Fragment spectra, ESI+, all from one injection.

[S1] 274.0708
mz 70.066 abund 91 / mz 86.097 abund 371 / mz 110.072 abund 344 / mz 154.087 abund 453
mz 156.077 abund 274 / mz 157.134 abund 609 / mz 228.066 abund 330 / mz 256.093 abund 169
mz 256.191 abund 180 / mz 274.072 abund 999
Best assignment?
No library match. No confident formula. Neutral losses: CH2O2 to 228.066. Small ions: 156.077 C6H10N3O2+, 154.087 C8H12NO2+, 110.072 C5H8N3+, 86.097 C5H12N+, 70.066 C4H8N+. Retention time: 6.2 min.

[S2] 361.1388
mz 70.066 abund 122 C4H8N+ / mz 72.082 abund 74 C4H10N+ / mz 86.097 abund 311 C5H12N+ / mz 87.100 abund 103
mz 96.045 abund 79 C5H6NO+ / mz 136.040 abund 999 C7H6NO2+ / mz 144.102 abund 150 C7H14NO2+ / mz 200.184 abund 113
mz 216.124 abund 99 / mz 361.142 abund 555 C18H21N2O6+ precursor
Which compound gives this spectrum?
Ion formula probably C18H21N2O6+. Retention time: 6.2 min.

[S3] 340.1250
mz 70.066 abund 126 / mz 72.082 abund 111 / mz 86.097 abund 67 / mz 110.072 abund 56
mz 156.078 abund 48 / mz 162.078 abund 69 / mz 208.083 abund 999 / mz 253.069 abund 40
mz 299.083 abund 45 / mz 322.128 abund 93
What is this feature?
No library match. Tentative formulas, best first: C13H18N5O6+, score 0.83. Top candidate: [M+H]+ of C13H17N5O6. If C13H18N5O6+: fragment formulas: 162.078 C7H8N5+, 156.078 C6H10N3O2+, 110.072 C5H8N3+, 86.097 C5H12N+, 72.082 C4H10N+, 70.066 C4H8N+. Neutral losses: C5H8O4 to 208.083. Retention time: 6.2 min.

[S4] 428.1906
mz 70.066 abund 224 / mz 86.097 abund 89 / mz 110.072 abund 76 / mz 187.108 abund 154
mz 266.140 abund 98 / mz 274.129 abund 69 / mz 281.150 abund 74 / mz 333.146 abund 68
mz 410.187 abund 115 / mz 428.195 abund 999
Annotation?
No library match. No confident formula. Neutral losses: C6H10O5 to 266.140. Small ions: 110.072 C5H8N3+, 86.097 C5H12N+, 70.066 C4H8N+. Retention time: 6.2 min.

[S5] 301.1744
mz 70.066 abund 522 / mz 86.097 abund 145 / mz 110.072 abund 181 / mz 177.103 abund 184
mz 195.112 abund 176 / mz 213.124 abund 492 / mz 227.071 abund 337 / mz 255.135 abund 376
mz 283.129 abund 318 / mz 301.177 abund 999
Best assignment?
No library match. No confident formula. Neutral losses: C2H6O to 255.135. Small ions: 110.072 C5H8N3+, 86.097 C5H12N+, 70.066 C4H8N+. Retention time: 6.3 min.

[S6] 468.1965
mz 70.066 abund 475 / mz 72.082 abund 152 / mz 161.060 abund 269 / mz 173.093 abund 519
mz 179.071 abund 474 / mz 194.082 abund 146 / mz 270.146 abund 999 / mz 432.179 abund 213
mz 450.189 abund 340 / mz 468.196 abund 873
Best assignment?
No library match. Tentative formulas, best first: C21H30N3O9+, score 0.36. Neutral losses: H2O to 450.189, 2 H2O to 432.179. Small ions: 173.093 C7H13N2O3+, 72.082 C4H10N+, 70.066 C4H8N+. Retention time: 6.3 min.

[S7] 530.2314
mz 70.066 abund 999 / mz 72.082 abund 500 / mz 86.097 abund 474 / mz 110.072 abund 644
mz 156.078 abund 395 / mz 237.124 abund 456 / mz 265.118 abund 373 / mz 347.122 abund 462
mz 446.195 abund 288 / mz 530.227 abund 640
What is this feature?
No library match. No confident formula. Small ions: 156.078 C6H10N3O2+, 110.072 C5H8N3+, 86.097 C5H12N+, 72.082 C4H10N+, 70.066 C4H8N+. Retention time: 6.3 min.

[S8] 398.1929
mz 70.066 abund 489 C4H8N+ / mz 86.097 abund 250 C5H12N+ / mz 96.045 abund 433 C5H6NO+ / mz 110.072 abund 437 C5H8N3+
mz 136.040 abund 809 C7H6NO2+ / mz 166.087 abund 223 C9H12NO2+ / mz 216.103 abund 233 C13H14NO2+ / mz 251.140 abund 469 C13H19N2O3+
mz 315.135 abund 905 C17H19N2O4+ / mz 398.192 abund 999 C18H28N3O7+ precursor
What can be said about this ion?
Ion formula probably C18H28N3O7+. Retention time: 6.3 min.

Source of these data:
Source given for the study: cereal vinegar sediment (food)
Instrument: Q Exactive HF-X
Sample metadata: method: positive mode, HSS T3, Q Exactive HF-X; material: cereal vinegar sediment; extract: 80% methanol
Dataset: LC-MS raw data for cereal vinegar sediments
Keywords: cereal vinegar sediment, LC-MS
